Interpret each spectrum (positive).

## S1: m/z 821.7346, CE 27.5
549.480 999
550.483 828
95.086 639 C7H11+
81.071 627 C6H9+
548.477 509
83.086 460 C6H11+
121.102 454
69.071 416 C5H9+
109.102 403 C8H13+
97.102 399 C7H13+
135.117 365
67.055 364 C5H7+
593.455 250
123.117 247
521.449 232
495.442 229 C31H59O4+
237.222 217 C16H29O+
122.105 213
136.120 211
96.089 202
238.225 202
565.424 196
Annotation?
The ion is C50H97N2O6+. This ion alone may not settle the call. The spectrum may be mixed. Eluted at 18.2 min.

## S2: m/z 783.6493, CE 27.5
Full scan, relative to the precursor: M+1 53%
783.648 999 precursor
95.086 104 C7H11+
81.071 85 C6H9+
505.426 78
527.408 71 C32H56NaO4+
109.102 70 C8H13+
83.086 67 C6H11+
479.410 66
501.392 62 C30H54NaO4+
71.086 58 C5H11+
57.071 57 C4H9+
69.071 52 C5H9+
67.055 48 C5H7+
85.102 43 C6H13+
135.117 43
97.102 42 C7H13+
541.424 42 C33H58NaO4+
481.426 42
87.072 40
123.117 36
561.488 36 C34H66NaO4+
583.471 35 C36H64NaO4+
Annotation?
Ion C48H88NaO6+, likely [M+Na]+ of C48H88O6; structure open. Class: Glycerolipids. This scan alone may not settle the call. Eluted at 18.2 min.

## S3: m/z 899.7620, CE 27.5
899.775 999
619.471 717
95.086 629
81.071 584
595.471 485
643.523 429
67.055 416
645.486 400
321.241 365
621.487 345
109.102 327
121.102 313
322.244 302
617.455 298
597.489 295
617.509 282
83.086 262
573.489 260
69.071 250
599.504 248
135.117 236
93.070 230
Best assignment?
The ion is C55H102NaO7+. Class: Glycerolipids. The selected precursor is its M+2 isotope peak. The spectrum may be mixed. Eluted at 18.2 min.

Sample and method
Sample origin: Homo sapiens
Instrument: Thermo Q Exactive Orbitrap
Study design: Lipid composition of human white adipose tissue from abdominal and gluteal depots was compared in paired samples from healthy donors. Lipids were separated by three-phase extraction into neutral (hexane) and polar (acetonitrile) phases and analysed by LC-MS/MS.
Clinical group: healthy
Extract: hexane phase (neutral lipids)
Material: adipose tissue
Run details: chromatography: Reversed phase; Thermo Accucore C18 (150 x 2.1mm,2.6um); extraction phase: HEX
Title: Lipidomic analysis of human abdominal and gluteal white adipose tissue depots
